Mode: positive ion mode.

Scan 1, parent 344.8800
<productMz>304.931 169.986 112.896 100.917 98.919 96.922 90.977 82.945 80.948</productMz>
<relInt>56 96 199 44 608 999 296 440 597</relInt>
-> Likely inorganic or metal-containing ion. tR 0.3 min.

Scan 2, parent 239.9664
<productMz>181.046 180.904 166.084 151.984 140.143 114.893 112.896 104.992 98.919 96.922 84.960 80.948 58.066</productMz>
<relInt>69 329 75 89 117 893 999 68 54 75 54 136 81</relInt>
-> Likely inorganic or metal-containing ion. tR 0.3 min.

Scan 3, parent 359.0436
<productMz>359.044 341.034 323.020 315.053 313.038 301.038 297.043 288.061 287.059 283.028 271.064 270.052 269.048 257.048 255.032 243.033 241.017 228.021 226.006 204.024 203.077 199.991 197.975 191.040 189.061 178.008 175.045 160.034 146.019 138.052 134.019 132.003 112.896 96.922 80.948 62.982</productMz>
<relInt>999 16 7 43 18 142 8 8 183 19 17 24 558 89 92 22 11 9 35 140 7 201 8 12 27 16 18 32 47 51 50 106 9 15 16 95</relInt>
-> Candidate ion formulas, none certain: C15H11N4O5S+ (score 0.36, explains 94%). tR 0.3 min.

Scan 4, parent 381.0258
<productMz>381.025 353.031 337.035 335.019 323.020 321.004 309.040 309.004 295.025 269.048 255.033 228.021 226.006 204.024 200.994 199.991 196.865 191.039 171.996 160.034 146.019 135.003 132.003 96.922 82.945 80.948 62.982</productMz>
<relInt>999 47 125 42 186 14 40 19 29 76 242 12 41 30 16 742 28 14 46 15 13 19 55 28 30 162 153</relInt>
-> Best ion formula, uncertain: C14H10ClF4N2O4+. tR 0.3 min.
Fragment ions: 171.996: C7H4ClFNO+; 226.006: C10H6ClFNO2+; 255.033: C11H9ClFN2O2+; 309.040: C12H10ClF4N2O+ (loss of C2O3); 323.020: C12H8ClF4N2O2+ (loss of C2H2O2); 335.019: C13H8ClF4N2O2+ (loss of CH2O2); 337.035: C13H10ClF4N2O2+ (loss of CO2); 353.031: C13H10ClF4N2O3+ (loss of CO); 381.025: C14H10ClF4N2O4+ precursor
Chance of each structure for C14H9ClF4N2O4 [M+H]+: flufenpyr, Cc1c(C(F)(F)F)cnn(-c2cc(OCC(=O)O)c(Cl)cc2F)c1=O (0.23); something else (0.77)

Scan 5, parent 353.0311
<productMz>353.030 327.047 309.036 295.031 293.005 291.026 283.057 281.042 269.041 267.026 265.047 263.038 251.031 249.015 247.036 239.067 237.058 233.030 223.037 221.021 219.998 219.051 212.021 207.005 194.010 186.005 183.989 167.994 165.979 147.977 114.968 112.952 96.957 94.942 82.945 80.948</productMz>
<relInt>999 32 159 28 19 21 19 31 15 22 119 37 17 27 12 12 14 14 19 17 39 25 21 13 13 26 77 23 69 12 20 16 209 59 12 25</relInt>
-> Likely metal adduct ion. tR 0.3 min.

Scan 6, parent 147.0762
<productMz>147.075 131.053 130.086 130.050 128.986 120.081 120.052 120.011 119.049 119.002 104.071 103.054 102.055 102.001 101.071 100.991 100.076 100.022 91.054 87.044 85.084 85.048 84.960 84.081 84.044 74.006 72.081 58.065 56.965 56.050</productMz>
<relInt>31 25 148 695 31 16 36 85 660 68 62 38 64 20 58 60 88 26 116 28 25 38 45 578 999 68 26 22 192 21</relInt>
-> [M+H]+ of C5H10N2O3, probably Glutamine, NC(=O)CCC(N)C(=O)O. tR 0.3 min.

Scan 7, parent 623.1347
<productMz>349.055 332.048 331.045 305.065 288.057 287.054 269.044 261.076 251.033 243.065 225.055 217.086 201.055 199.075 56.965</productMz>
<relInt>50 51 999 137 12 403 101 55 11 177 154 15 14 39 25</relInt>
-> Candidate ion formulas, none certain: C26H27N2O16+ (score 0.33, explains 97%). tR 0.4 min.

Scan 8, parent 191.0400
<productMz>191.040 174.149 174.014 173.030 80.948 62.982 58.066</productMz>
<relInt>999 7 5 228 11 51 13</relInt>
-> Mass differences fit H2O to 173.030. tR 0.3 min.

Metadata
Organism or sample type: Homo sapiens
MS platform: Q Exactive
Method: C18 positive mode Q Exactive
Time: Visit2
Extract: methanol-water (4:1)
Sampling clock time: 17:20
Material: blood plasma
Clinical group: sleep deprivation
Title: ONR Primary - Human-Plasma
